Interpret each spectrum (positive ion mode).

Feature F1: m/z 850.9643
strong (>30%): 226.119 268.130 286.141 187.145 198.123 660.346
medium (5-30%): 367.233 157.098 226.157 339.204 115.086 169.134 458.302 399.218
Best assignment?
Fragments with one fitting formula: 115.086 C5H11N2O+. No confident formula. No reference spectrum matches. Retention time: 4.3 min.

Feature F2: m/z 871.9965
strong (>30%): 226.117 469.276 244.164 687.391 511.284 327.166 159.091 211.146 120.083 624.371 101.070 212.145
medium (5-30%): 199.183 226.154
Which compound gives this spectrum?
Fragments with one fitting formula: 101.070 C4H9N2O+. No confident formula. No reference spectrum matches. Retention time: 4.4 min.

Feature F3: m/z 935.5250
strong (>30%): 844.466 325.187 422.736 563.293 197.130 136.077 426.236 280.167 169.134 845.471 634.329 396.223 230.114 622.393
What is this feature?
Mass differences fit C3H9NO2 to 844.466. No confident formula. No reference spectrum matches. Retention time: 4.4 min.

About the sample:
Species: Homo sapiens
Instrument: maXis
Run details: method: RPLC positive mode, maXis impact HD; material: breast milk
Title: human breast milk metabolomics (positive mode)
